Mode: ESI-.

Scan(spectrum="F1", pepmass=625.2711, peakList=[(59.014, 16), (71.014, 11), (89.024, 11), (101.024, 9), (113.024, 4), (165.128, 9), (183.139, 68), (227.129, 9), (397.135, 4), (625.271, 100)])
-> Best ion formula, uncertain: C27H45O16-. Collision energy 27.5.
Peak assignments: m/z 625.271 C27H45O16- (precursor); m/z 397.135 C15H25O12-; m/z 227.129 C12H19O4-; m/z 183.139 C11H19O2-; m/z 165.128 C11H17O-; m/z 113.024 C5H5O3-; m/z 101.024 C4H5O3-; m/z 89.024 C3H5O3-; m/z 71.014 C3H3O2-; m/z 59.014 C2H3O2-

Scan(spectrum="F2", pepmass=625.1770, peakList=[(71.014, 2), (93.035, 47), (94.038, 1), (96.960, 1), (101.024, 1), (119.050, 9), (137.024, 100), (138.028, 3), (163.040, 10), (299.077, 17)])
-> Likely formula C28H34O16 ([M-H]-, ion C28H33O16-). Confidence 0.90. Collision energy 27.5.
Peak assignments: m/z 299.077 C13H15O8-; m/z 163.040 C9H7O3-; m/z 137.024 C7H5O3-; m/z 119.050 C8H7O-; m/z 93.035 C6H5O-

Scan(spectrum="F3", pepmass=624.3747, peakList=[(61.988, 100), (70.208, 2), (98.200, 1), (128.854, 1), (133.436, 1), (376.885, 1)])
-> Best ion formula, uncertain: C33H54NO10-. Confidence 0.58. Collision energy 27.5.

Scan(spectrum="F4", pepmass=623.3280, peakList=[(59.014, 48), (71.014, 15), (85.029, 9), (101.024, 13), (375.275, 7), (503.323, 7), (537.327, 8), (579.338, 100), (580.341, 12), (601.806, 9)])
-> Losses from the precursor: CO2 to 579.338. Tentative formulas, best first: C29H51O14- (80% of fragment height). Assuming C29H51O14-: fragment formulas: 579.338 C28H51O12-, 537.327 C26H49O11-, 503.323 C26H47O9-, 375.275 C20H39O6-, 101.024 C4H5O3-, 85.029 C4H5O2-, 71.014 C3H3O2-, 59.014 C2H3O2-. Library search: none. Collision energy 27.5.

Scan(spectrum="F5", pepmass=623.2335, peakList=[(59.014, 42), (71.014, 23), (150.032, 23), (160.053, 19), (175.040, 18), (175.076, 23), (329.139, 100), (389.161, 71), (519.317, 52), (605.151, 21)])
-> Best ion formula, uncertain: C30H39O14-. Confidence 0.83. Collision energy 27.5.
Peak assignments: m/z 389.161 C21H25O7-; m/z 329.139 C19H21O5-; m/z 175.076 C11H11O2-; m/z 175.040 C10H7O3-; m/z 160.053 C10H8O2-•; m/z 150.032 C8H6O3-•; m/z 71.014 C3H3O2-; m/z 59.014 C2H3O2-

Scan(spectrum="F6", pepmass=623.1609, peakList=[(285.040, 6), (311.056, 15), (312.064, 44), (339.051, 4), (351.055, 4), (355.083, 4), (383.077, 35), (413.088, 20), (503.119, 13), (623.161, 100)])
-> Tentatively COc1cc(-c2cc(=O)c3c(O)c(C4OC(CO)C(O)C(O)C4O)c(O)c(C4OC(CO)C(O)C(O)C4O)c3o2)ccc1O or a related isomer (C28H32O16, [M-H]-). Confidence 0.51. Collision energy 27.5.
Peak assignments: m/z 623.161 C28H31O16- (precursor); m/z 503.119 C24H23O12- loss of C4H8O4; m/z 413.088 C21H17O9-; m/z 383.077 C20H15O8-; m/z 355.083 C19H15O7-; m/z 339.051 C18H11O7-; m/z 312.064 C17H12O6-•; m/z 311.056 C17H11O6-; m/z 285.040 C15H9O6-
Structure candidates for C28H32O16 [M-H]-, most likely first: 3,8-Di-C-glucopyranosyldiosmetin, COc1ccc(-c2oc3c(C4OC(CO)C(O)C(O)C4O)c(O)cc(O)c3c(=O)c2C2OC(CO)C(O)C(O)C2O)cc1O, p=0.09; COc1cc(-c2cc(=O)c3c(O)c(C4OC(CO)C(O)C(O)C4O)c(O)c(C4OC(CO)C(O)C(O)C4O)c3o2)ccc1O, p=0.04; COc1ccc(-c2cc(=O)c3c(O)c(C4OC(CO)C(O)C(O)C4O)c(O)c(C4OC(CO)C(O)C(O)C4O)c3o2)cc1O, p=0.03; something else, p=0.84

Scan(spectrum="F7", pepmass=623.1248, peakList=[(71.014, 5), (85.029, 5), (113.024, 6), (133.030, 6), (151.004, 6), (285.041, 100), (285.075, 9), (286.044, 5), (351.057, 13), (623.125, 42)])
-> Tentatively Luteolin 7-glucuronide-3'-glucoside, O=C(O)C1OC(Oc2cc(O)c3c(=O)cc(-c4ccc(O)c(OC5OC(CO)C(O)C(O)C5O)c4)oc3c2)C(O)C(O)C1O or a related isomer (C27H28O17, [M-H]-). Likely class: Flavonoids. Confidence 0.52. Collision energy 27.5.
Peak assignments: m/z 623.125 C27H27O17- (precursor); m/z 351.057 C12H15O12-; m/z 285.041 C15H9O6-; m/z 133.030 C8H5O2-; m/z 113.024 C5H5O3-; m/z 85.029 C4H5O2-; m/z 71.014 C3H3O2-
Structure candidates for C27H28O17 [M-H]-, most likely first: Luteolin 4'-glucoside 7-galacturonide, O=C(O)C1OC(Oc2cc(O)c3c(=O)cc(-c4ccc(OC5OC(CO)C(O)C(O)C5O)c(O)c4)oc3c2)C(O)C(O)C1O, p=0.30; O=C(O)C1OC(Oc2cc(-c3cc(=O)c4c(O)cc(OC5OC(CO)C(O)C(O)C5O)cc4o3)ccc2O)C(O)C(O)C1O, p=0.14; Luteolin 7-glucuronide-3'-glucoside, O=C(O)C1OC(Oc2cc(O)c3c(=O)cc(-c4ccc(O)c(OC5OC(CO)C(O)C(O)C5O)c4)oc3c2)C(O)C(O)C1O, p=0.09; something else, p=0.47

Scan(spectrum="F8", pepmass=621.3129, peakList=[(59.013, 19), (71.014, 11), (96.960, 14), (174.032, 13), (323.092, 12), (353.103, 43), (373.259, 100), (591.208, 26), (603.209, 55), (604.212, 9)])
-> Best ion formula, uncertain: C29H49O14-. Confidence 0.61. Collision energy 27.5.
Peak assignments: m/z 373.259 C20H37O6-; m/z 323.092 C19H15O5-; m/z 174.032 C10H6O3-•; m/z 71.014 C3H3O2-; m/z 59.013 C2H3O2-

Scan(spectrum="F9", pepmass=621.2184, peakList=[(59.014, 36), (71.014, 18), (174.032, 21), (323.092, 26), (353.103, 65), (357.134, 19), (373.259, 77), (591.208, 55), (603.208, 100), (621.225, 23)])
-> Best ion formula, uncertain: C30H37O14-. Confidence 0.61. Collision energy 27.5.
Peak assignments: m/z 621.225 C30H37O14- (precursor); m/z 603.208 C30H35O13- loss of H2O; m/z 591.208 C29H35O13- loss of CH2O; m/z 357.134 C20H21O6-; m/z 353.103 C20H17O6-; m/z 323.092 C19H15O5-; m/z 174.032 C10H6O3-•; m/z 71.014 C3H3O2-; m/z 59.014 C2H3O2-

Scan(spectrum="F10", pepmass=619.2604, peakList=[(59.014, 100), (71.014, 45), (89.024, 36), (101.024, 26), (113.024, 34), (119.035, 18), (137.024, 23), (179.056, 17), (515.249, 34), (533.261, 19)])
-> Likely formula C28H44O15 ([M-H]-, ion C28H43O15-). Confidence 0.72. Collision energy 27.5.
Peak assignments: m/z 533.261 C25H41O12- loss of C3H2O3; m/z 515.249 C25H39O11- loss of C3H4O4; m/z 179.056 C6H11O6-; m/z 137.024 C7H5O3-; m/z 119.035 C4H7O4-; m/z 113.024 C5H5O3-; m/z 101.024 C4H5O3-; m/z 89.024 C3H5O3-; m/z 71.014 C3H3O2-; m/z 59.014 C2H3O2-

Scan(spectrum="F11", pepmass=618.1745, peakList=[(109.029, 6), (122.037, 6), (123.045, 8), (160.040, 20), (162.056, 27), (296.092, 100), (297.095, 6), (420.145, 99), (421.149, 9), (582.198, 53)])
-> Likely formula C30H33NO11 ([M+Cl]-, ion C30H33ClNO11-). Confidence 0.78. Collision energy 27.5.
Peak assignments: m/z 582.198 C30H32NO11- loss of HCl; m/z 296.092 C17H14NO4-; m/z 162.056 C9H8NO2-; m/z 160.040 C9H6NO2-; m/z 123.045 C7H7O2-; m/z 122.037 C4H9ClNO-; m/z 109.029 C6H5O2-

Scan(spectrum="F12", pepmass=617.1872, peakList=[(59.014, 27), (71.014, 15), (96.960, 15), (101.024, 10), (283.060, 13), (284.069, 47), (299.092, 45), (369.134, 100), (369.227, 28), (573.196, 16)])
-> Best ion formula, uncertain: C30H33O14-. Confidence 0.87. Collision energy 27.5.
Peak assignments: m/z 573.196 C29H33O12- loss of CO2; m/z 369.134 C21H21O6-; m/z 299.092 C17H15O5-; m/z 284.069 C16H12O5-•; m/z 101.024 C4H5O3-; m/z 71.014 C3H3O2-; m/z 59.014 C2H3O2-

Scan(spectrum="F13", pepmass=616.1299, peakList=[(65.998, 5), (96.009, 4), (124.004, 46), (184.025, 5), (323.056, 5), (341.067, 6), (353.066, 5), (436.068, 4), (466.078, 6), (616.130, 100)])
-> By mass alone: 96.009 C4H2NO2-. Tentative formulas, best first: C28H31BrN3O8- (100% of fragment height). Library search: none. Collision energy 27.5.

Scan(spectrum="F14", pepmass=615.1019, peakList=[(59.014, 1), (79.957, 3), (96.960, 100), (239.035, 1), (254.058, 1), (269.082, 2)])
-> Reads as inorganic or metal-containing ion. Confidence 0.65. Collision energy 27.5.

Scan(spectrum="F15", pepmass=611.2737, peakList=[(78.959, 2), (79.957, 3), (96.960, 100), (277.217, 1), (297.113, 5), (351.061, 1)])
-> Tentative formulas, best first: C27H47O13S- (92% of fragment height). Assuming C27H47O13S-: assigned ions: 297.113 C18H17O4-, 96.960 HO4S-. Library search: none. Collision energy 27.5.

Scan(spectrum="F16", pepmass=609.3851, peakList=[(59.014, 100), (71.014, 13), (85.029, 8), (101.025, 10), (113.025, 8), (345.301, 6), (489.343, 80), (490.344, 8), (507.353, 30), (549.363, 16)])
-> Best ion formula, uncertain: C30H57O12-. Confidence 0.83. Collision energy 27.5.
Peak assignments: m/z 549.363 C28H53O10- loss of C2H4O2; m/z 507.353 C26H51O9- loss of C4H6O3; m/z 489.343 C26H49O8- loss of C4H8O4; m/z 345.301 C20H41O4-; m/z 113.025 C5H5O3-; m/z 101.025 C4H5O3-; m/z 85.029 C4H5O2-; m/z 71.014 C3H3O2-; m/z 59.014 C2H3O2-

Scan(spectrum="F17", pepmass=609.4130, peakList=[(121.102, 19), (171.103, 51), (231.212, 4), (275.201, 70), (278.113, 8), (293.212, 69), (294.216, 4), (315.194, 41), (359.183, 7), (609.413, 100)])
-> By mass alone: 171.103 C9H15O3-, 121.102 C9H13-. Tentative formulas, best first: C33H57N2O8- (87% of fragment height). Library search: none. Collision energy 27.5.

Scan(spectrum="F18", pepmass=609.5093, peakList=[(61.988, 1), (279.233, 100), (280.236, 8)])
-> Best ion formula, uncertain: C37H69O6-. Collision energy 27.5.
Peak assignments: m/z 279.233 C18H31O2-

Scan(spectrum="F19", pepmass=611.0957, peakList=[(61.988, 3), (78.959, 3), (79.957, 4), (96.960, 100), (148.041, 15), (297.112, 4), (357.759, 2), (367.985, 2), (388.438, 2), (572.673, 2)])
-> Reads as inorganic or metal-containing ion. Confidence 0.80. Collision energy 27.5.

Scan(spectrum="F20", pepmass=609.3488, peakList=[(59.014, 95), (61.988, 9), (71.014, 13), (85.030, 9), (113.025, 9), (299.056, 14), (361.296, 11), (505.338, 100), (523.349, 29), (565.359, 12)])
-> Likely formula C29H54O13 ([M-H]-, ion C29H53O13-). Confidence 0.86. Collision energy 27.5.
Peak assignments: m/z 565.359 C28H53O11- loss of CO2; m/z 523.349 C26H51O10- loss of C3H2O3; m/z 505.338 C26H49O9- loss of C3H4O4; m/z 361.296 C20H41O5-; m/z 299.056 C16H11O6-; m/z 113.025 C5H5O3-; m/z 85.030 C4H5O2-; m/z 71.014 C3H3O2-; m/z 59.014 C2H3O2-

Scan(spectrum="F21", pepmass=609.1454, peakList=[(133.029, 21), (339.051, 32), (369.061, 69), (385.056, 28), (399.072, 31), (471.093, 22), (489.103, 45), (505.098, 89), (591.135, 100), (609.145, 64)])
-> Tentatively CC1OC(c2c(O)c(C3OC(CO)C(O)C(O)C3O)c3oc(-c4ccc(O)c(O)c4)c(O)c(=O)c3c2O)C(O)C(O)C1O or a related isomer (C27H30O16, [M-H]-). Confidence 0.50. Collision energy 27.5.
Peak assignments: m/z 609.145 C27H29O16- (precursor); m/z 591.135 C27H27O15- loss of H2O; m/z 505.098 C23H21O13- loss of C4H8O3; m/z 489.103 C23H21O12- loss of C4H8O4; m/z 471.093 C23H19O11- loss of C4H10O5; m/z 399.072 C20H15O9-; m/z 385.056 C19H13O9-; m/z 369.061 C19H13O8-; m/z 339.051 C18H11O7-; m/z 133.029 C8H5O2-

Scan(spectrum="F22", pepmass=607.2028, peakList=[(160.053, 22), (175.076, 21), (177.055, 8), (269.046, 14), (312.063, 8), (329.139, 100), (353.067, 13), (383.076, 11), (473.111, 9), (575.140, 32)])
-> Likely formula C29H36O14 ([M-H]-, ion C29H35O14-). Confidence 0.80. Collision energy 27.5.
Peak assignments: m/z 473.111 C23H21O11- loss of C6H14O3; m/z 383.076 C20H15O8-; m/z 353.067 C19H13O7-; m/z 329.139 C19H21O5-; m/z 269.046 C15H9O5-; m/z 177.055 C10H9O3-; m/z 175.076 C11H11O2-; m/z 160.053 C10H8O2-•
Structure candidates for C29H36O14 [M-H]-, most likely first: COc1cc(C2OCC(Cc3ccc(OC4OC(COC(=O)CC(=O)O)C(O)C(O)C4O)c(OC)c3)C2CO)ccc1O (in silico), p=0.07; COc1cc(CC2COC(c3ccc(OC4OC(COC(=O)CC(=O)O)C(O)C(O)C4O)c(OC)c3)C2CO)ccc1O (in silico), p=0.04; something else, p=0.89

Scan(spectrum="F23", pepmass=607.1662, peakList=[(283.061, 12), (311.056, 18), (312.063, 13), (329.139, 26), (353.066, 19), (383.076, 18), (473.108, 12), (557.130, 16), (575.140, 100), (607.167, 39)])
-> Tentatively COc1c(C2OC(CO)C(O)C(O)C2O)c(O)c2c(=O)cc(-c3ccc(O)cc3)oc2c1C1OC(CO)C(O)C(O)C1O or a related isomer (C28H32O15, [M-H]-). Likely class: Flavonoids. Confidence 0.51. Collision energy 27.5.
Peak assignments: m/z 607.167 C28H31O15- (precursor); m/z 575.140 C27H27O14- loss of CH4O; m/z 557.130 C27H25O13- loss of CH6O2; m/z 473.108 C23H21O11- loss of C5H10O4; m/z 353.066 C19H13O7-; m/z 329.139 C19H21O5-; m/z 312.063 C17H12O6-•; m/z 311.056 C17H11O6-; m/z 283.061 C16H11O5-

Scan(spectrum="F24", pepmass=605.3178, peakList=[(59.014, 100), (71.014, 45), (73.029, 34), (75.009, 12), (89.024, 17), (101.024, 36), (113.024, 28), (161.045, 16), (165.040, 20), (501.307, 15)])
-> Likely formula C29H50O13 ([M-H]-, ion C29H49O13-). Confidence 0.88. Collision energy 27.5.
Peak assignments: m/z 501.307 C26H45O9- loss of C3H4O4; m/z 165.040 C5H9O6-; m/z 161.045 C6H9O5-; m/z 113.024 C5H5O3-; m/z 101.024 C4H5O3-; m/z 89.024 C3H5O3-; m/z 75.009 C2H3O3-; m/z 73.029 C3H5O2-; m/z 71.014 C3H3O2-; m/z 59.014 C2H3O2-

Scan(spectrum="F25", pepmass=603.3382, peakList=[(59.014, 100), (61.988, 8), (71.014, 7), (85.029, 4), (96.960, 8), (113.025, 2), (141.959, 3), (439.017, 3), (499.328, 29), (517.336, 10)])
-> By mass alone: 71.014 C3H3O2-, 59.014 C2H3O2-. Formula: undetermined. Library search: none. Collision energy 27.5.

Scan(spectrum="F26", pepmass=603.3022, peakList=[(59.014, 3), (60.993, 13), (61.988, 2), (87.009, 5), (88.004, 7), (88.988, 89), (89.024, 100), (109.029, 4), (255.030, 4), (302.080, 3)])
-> By mass alone: 89.024 C3H5O3-, 87.009 C3H3O3-. Formula: undetermined. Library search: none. Collision energy 27.5.

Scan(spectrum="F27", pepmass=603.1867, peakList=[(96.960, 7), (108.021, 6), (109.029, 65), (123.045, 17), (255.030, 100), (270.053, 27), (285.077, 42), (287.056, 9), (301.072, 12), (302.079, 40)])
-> Best ion formula, uncertain: C33H31O11-. Confidence 0.83. Collision energy 27.5.
Peak assignments: m/z 302.079 C16H14O6-•; m/z 301.072 C16H13O6-; m/z 287.056 C15H11O6-; m/z 285.077 C16H13O5-; m/z 270.053 C15H10O5-•; m/z 123.045 C7H7O2-; m/z 109.029 C6H5O2-

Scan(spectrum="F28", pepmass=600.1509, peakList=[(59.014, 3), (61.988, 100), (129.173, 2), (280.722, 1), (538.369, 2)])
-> Tentative formulas, best first: C32H26NO11- (75% of fragment height). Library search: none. Collision energy 27.5.

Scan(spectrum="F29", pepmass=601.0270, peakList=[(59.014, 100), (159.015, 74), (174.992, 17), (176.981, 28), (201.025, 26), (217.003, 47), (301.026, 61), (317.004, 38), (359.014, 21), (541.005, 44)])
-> Losses from the precursor: C2H4O2 to 541.005. By mass alone: 59.014 C2H3O2-. Formula: undetermined. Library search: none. Collision energy 27.5.

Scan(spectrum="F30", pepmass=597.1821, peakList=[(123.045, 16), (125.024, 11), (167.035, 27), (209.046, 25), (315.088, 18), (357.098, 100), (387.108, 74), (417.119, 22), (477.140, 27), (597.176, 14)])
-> Tentatively Phloretin + C-Hex, C-Hex, O=C(CCc1ccc(O)cc1)c1c(O)c(C2OC(CO)C(O)C(O)C2O)c(O)c(C2OC(CO)C(O)C(O)C2O)c1O (C27H34O15, [M-H]-). Confidence 0.53. Collision energy 27.5.
Peak assignments: m/z 477.140 C23H25O11- loss of C4H8O4; m/z 417.119 C21H21O9- loss of C6H12O6; m/z 387.108 C20H19O8-; m/z 357.098 C19H17O7-; m/z 315.088 C17H15O6-; m/z 209.046 C10H9O5-; m/z 167.035 C8H7O4-; m/z 125.024 C6H5O3-; m/z 123.045 C7H7O2-
Structure candidates for C27H34O15 [M-H]-, most likely first: Phloretin + C-Hex, C-Hex, O=C(CCc1ccc(O)cc1)c1c(O)c(C2OC(CO)C(O)C(O)C2O)c(O)c(C2OC(CO)C(O)C(O)C2O)c1O, p=0.53; something else, p=0.47

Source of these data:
Organism listed for the study: Erythrina variegata
MS platform: Q Exactive
Project: Reference metabolome of Erythrina variegata, several tissues, redundant spectra removed
